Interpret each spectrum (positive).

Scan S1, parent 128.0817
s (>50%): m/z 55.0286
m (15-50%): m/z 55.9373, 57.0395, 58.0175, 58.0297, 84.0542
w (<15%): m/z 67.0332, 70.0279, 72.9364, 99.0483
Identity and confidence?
C5H10N3O+; most likely C5H9N3O as [M+H]+. No structure assigned. (p = 0.79). Retention time: 43 s.
Assigned peaks: 84.0542: C3H6N3+ | 70.0279: C3H4NO+ | 58.0297: C2H4NO+ | 55.0286: C2H3N2+
Ranked candidates for C5H9N3O [M+H]+: 1-ethoxy-2H-1,3,5-triazine, CCON1C=NC=NC1, p=0.12 | 5-ethoxy-2,5-dihydro-1,2,4-triazine, CCOC1C=NNC=N1, p=0.03 | none of these, p=0.85

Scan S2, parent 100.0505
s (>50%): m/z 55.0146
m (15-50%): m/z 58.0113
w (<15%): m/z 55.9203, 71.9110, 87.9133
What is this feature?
Best ion formula, uncertain: C3H6N3O+. Some main peaks are unassigned, so the spectrum may be mixed. Retention time: 53 s.

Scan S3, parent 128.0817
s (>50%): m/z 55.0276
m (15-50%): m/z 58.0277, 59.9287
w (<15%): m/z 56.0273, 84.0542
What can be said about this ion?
C5H10N3O+; most likely C5H9N3O as [M+H]+. No structure assigned. (p = 0.82). Retention time: 41 s.
Assigned peaks: 84.0542: C3H6N3+ | 58.0277: C2H4NO+ | 55.0276: C2H3N2+
Ranked candidates for C5H9N3O [M+H]+: 5-ethoxy-2,5-dihydro-1,2,4-triazine, CCOC1C=NNC=N1, p=0.14 | none of these, p=0.86

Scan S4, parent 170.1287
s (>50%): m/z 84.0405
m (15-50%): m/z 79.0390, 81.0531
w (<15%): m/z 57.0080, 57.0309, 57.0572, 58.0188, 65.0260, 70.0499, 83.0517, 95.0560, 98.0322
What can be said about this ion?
Best ion formula, uncertain: C8H16N3O+. This ion alone may not settle the call. Some main peaks are unassigned, so the spectrum may be mixed. Retention time: 53 s.

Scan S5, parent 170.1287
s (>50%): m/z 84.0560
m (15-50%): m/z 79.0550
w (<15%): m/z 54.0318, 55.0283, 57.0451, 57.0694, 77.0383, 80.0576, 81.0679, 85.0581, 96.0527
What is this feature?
Best ion formula, uncertain: C8H16N3O+. (p = 0.68). Retention time: 52 s.
Assigned peaks: 84.0560: C3H6N3+ | 79.0550: C6H7+ | 77.0383: C6H5+ | 57.0694: C4H9+ | 57.0451: C2H5N2+ | 55.0283: C2H3N2+

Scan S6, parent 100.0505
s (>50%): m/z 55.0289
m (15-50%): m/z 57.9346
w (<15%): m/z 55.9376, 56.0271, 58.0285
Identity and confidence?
C3H6N3O+; most likely C3H5N3O as [M+H]+. No structure assigned. (p = 0.89). Retention time: 48 s.
Assigned peaks: 58.0285: C2H4NO+ | 55.0289: C2H3N2+
Ranked candidates for C3H5N3O [M+H]+: 2-amino-1,4-dihydroimidazol-5-one, NC1=NC(=O)CN1, p=0.08 | 3-hydrazinylideneprop-2-enamide, NN=C=CC(N)=O, p=0.04 | none of these, p=0.88

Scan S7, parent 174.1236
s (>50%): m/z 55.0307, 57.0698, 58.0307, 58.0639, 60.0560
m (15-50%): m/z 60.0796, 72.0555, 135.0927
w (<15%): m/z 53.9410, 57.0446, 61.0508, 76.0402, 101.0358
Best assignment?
C7H16N3O2+; most likely C7H15N3O2 as [M+H]+. No structure assigned. (p = 0.93). Retention time: 51 s.
Assigned peaks: 101.0358: C3H5N2O2+ | 76.0402: C2H6NO2+ | 60.0796: C3H10N+ | 58.0639: C3H8N+ | 57.0698: C4H9+ | 57.0446: C2H5N2+
Ranked candidates for C7H15N3O2 [M+H]+: butyl 2-(diaminomethylideneamino)acetate, CCCCOC(=O)CN=C(N)N, p=0.30 | tert-butyl 2-(diaminomethylideneamino)acetate, CC(C)(C)OC(=O)CN=C(N)N, p=0.29 | none of these, p=0.41

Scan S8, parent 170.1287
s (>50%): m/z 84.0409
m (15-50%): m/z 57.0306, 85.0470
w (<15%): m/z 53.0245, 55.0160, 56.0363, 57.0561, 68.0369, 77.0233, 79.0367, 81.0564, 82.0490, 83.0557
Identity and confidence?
Best ion formula, uncertain: C8H16N3O+. This ion alone may not settle the call. Some main peaks are unassigned, so the spectrum may be mixed. Retention time: 54 s.

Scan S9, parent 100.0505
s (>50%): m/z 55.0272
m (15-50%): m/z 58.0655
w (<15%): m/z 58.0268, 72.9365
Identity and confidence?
The ion is C3H6N3O+. A better scan would help confirm this. Some main peaks are unassigned, so the spectrum may be mixed. Retention time: 45 s.

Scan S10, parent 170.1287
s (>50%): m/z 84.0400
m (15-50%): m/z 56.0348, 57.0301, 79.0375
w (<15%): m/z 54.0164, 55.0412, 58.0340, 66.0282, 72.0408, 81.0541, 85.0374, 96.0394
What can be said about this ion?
Best ion formula, uncertain: C8H16N3O+. This ion alone may not settle the call. Some main peaks are unassigned, so the spectrum may be mixed. Retention time: 53 s.

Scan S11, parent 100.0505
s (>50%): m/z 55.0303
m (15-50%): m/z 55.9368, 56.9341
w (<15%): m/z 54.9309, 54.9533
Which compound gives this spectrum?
C3H6N3O+; most likely C3H5N3O as [M+H]+. No structure assigned. (p = 0.80). Retention time: 41 s.
Assigned peaks: 55.0303: C2H3N2+
Ranked candidates for C3H5N3O [M+H]+: cyacetacide, N#CCC(=O)NN, p=0.34 | none of these, p=0.66

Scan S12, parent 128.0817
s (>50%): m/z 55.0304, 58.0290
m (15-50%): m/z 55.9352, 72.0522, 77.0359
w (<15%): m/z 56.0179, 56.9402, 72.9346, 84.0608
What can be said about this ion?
C5H10N3O+; most likely C5H9N3O as [M+H]+. No structure assigned. A better scan would help confirm this. (p = 0.84). Retention time: 48 s.
Assigned peaks: 58.0290: C2H4NO+ | 55.0304: C2H3N2+
Ranked candidates for C5H9N3O [M+H]+: 2-amino-1-ethyl-4H-imidazol-5-one, CCN1C(=O)CN=C1N, p=0.11 | 2-amino-3-ethyl-4H-imidazol-5-one, CCN1CC(=O)NC1=N, p=0.04 | none of these, p=0.85

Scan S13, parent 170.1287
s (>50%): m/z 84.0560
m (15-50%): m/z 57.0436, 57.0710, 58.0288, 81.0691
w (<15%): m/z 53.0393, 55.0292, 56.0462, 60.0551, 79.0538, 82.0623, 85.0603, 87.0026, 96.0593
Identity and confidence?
Best ion formula, uncertain: C8H16N3O+. (p = 0.68). Retention time: 50 s.
Assigned peaks: 84.0560: C3H6N3+ | 81.0691: C6H9+ | 79.0538: C6H7+ | 58.0288: C2H4NO+ | 57.0710: C4H9+ | 57.0436: C2H5N2+ | 55.0292: C2H3N2+ | 53.0393: C4H5+

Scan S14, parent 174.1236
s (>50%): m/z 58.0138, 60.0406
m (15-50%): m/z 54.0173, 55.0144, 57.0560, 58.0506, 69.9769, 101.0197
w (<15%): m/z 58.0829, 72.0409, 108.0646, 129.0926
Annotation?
The ion is C7H16N3O2+. A better scan would help confirm this. Some main peaks are unassigned, so the spectrum may be mixed. Retention time: 53 s.

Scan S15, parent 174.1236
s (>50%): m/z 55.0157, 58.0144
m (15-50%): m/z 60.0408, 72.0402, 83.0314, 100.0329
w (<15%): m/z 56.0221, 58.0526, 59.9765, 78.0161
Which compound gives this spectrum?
The ion is C7H16N3O2+. A better scan would help confirm this. Some main peaks are unassigned, so the spectrum may be mixed. Retention time: 54 s.

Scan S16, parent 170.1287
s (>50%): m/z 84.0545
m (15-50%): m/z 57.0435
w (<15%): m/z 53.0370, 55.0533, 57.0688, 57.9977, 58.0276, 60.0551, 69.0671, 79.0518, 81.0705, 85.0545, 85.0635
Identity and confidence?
Best ion formula, uncertain: C8H16N3O+. (p = 0.68). Retention time: 52 s.
Assigned peaks: 84.0545: C3H6N3+ | 81.0705: C6H9+ | 58.0276: C2H4NO+ | 57.0688: C4H9+ | 57.0435: C2H5N2+ | 55.0533: C4H7+ | 53.0370: C4H5+

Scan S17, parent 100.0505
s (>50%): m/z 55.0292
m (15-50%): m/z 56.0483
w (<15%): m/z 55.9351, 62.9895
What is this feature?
C3H6N3O+; most likely C3H5N3O as [M+H]+. No structure assigned. (p = 0.90). Retention time: 44 s.
Assigned peaks: 55.0292: C2H3N2+

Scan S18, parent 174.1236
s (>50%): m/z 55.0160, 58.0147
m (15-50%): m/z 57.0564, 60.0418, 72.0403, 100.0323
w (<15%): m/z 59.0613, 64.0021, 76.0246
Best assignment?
C7H16N3O2+; most likely C7H15N3O2 as [M+H]+. No structure assigned. A better scan would help confirm this. (p = 0.89). Retention time: 53 s.
Assigned peaks: 59.0613: C2H7N2+
Ranked candidates for C7H15N3O2 [M+H]+: butyl 2-(diaminomethylideneamino)acetate, CCCCOC(=O)CN=C(N)N, p=0.27 | tert-butyl 2-(diaminomethylideneamino)acetate, CC(C)(C)OC(=O)CN=C(N)N, p=0.26 | none of these, p=0.47

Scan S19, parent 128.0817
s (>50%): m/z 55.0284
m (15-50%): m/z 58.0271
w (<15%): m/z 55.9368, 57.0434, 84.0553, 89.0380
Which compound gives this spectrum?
C5H10N3O+; most likely C5H9N3O as [M+H]+. No structure assigned. (p = 0.81). Retention time: 42 s.
Assigned peaks: 84.0553: C3H6N3+ | 57.0434: C2H5N2+ | 55.0284: C2H3N2+
Ranked candidates for C5H9N3O [M+H]+: 1-ethoxy-2H-1,3,5-triazine, CCON1C=NC=NC1, p=0.13 | 5-ethoxy-2,5-dihydro-1,2,4-triazine, CCOC1C=NNC=N1, p=0.03 | none of these, p=0.84

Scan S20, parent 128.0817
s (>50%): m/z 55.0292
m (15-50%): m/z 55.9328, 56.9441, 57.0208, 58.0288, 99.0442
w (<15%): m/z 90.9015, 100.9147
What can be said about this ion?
C5H10N3O+; most likely C5H9N3O as [M+H]+. No structure assigned. A better scan would help confirm this. (p = 0.77). Retention time: 46 s.
Assigned peaks: 58.0288: C2H4NO+ | 55.0292: C2H3N2+
Ranked candidates for C5H9N3O [M+H]+: 1-ethoxy-2H-1,3,5-triazine, CCON1C=NC=NC1, p=0.12 | 5-ethoxy-2,5-dihydro-1,2,4-triazine, CCOC1C=NNC=N1, p=0.03 | none of these, p=0.85

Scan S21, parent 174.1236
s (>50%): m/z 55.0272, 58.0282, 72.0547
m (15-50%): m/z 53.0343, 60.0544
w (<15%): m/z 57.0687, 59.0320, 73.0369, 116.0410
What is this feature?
C7H16N3O2+; most likely C7H15N3O2 as [M+H]+. No structure assigned. (p = 0.95). Retention time: 48 s.
Assigned peaks: 58.0282: C2H4NO+ | 57.0687: C4H9+
Ranked candidates for C7H15N3O2 [M+H]+: butyl 2-(diaminomethylideneamino)acetate, CCCCOC(=O)CN=C(N)N, p=0.30 | tert-butyl 2-(diaminomethylideneamino)acetate, CC(C)(C)OC(=O)CN=C(N)N, p=0.29 | none of these, p=0.41

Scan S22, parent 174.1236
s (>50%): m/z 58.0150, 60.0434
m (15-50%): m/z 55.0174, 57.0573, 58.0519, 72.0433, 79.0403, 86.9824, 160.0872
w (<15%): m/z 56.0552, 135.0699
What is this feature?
C7H16N3O2+; most likely C7H15N3O2 as [M+H]+. No structure assigned. A better scan would help confirm this. (p = 0.88). Retention time: 54 s.
Assigned peaks: 72.0433: C3H6NO+ | 60.0434: C2H6NO+ | 55.0174: C3H3O+
Ranked candidates for C7H15N3O2 [M+H]+: butyl 2-(diaminomethylideneamino)acetate, CCCCOC(=O)CN=C(N)N, p=0.27 | tert-butyl 2-(diaminomethylideneamino)acetate, CC(C)(C)OC(=O)CN=C(N)N, p=0.26 | none of these, p=0.47

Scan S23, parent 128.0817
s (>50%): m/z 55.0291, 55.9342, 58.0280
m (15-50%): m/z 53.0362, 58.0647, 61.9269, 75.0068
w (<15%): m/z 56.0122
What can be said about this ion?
C5H10N3O+; most likely C5H9N3O as [M+H]+. No structure assigned. (p = 0.77). Retention time: 47 s.
Assigned peaks: 58.0647: C3H8N+ | 58.0280: C2H4NO+ | 56.0122: C2H2NO+ | 55.0291: C2H3N2+

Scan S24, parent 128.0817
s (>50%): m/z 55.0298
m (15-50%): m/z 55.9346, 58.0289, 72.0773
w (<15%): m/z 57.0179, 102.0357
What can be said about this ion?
C5H10N3O+; most likely C5H9N3O as [M+H]+. No structure assigned. A better scan would help confirm this. (p = 0.77). Retention time: 49 s.
Assigned peaks: 58.0289: C2H4NO+ | 55.0298: C2H3N2+

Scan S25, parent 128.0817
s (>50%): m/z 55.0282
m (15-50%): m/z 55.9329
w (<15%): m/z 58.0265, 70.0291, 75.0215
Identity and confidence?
C5H10N3O+; most likely C5H9N3O as [M+H]+. No structure assigned. A better scan would help confirm this. (p = 0.77). Retention time: 48 s.
Assigned peaks: 70.0291: C3H4NO+ | 55.0282: C2H3N2+
Ranked candidates for C5H9N3O [M+H]+: 1-ethoxy-2H-1,3,5-triazine, CCON1C=NC=NC1, p=0.12 | 5-ethoxy-2,5-dihydro-1,2,4-triazine, CCOC1C=NNC=N1, p=0.03 | none of these, p=0.85

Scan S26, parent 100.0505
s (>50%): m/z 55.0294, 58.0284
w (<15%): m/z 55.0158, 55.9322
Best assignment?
C3H6N3O+; most likely C3H5N3O as [M+H]+. No structure assigned. (p = 0.89). Retention time: 47 s.
Assigned peaks: 58.0284: C2H4NO+ | 55.0294: C2H3N2+

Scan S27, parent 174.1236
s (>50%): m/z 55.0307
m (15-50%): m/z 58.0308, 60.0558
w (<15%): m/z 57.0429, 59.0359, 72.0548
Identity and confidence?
The ion is C7H16N3O2+. A better scan would help confirm this. Some main peaks are unassigned, so the spectrum may be mixed. Retention time: 48 s.

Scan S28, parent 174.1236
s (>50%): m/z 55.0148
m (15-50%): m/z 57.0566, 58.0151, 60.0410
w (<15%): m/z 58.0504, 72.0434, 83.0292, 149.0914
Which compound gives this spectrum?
The ion is C7H16N3O2+. A better scan would help confirm this. Some main peaks are unassigned, so the spectrum may be mixed. Retention time: 53 s.

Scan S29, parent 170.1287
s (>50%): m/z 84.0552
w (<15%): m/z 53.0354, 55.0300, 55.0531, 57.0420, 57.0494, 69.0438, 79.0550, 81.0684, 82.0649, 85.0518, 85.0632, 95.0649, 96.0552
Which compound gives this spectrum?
Best ion formula, uncertain: C8H16N3O+. (p = 0.68). Retention time: 51 s.
Assigned peaks: 96.0552: C4H6N3+ | 84.0552: C3H6N3+ | 82.0649: C5H8N+ | 81.0684: C6H9+ | 79.0550: C6H7+ | 69.0438: C3H5N2+ | 55.0531: C4H7+ | 55.0300: C2H3N2+

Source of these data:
Species named by the depositors: Marine sponges, algae and tunicates
Study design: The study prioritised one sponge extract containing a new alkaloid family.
Extract: n-BuOH partition of EtOH extract
Material: marine sponge n-BuOH extract
Method: UPLC-QTOF MS/MS, Agilent 6545
Dataset: Marine Specimens Lab
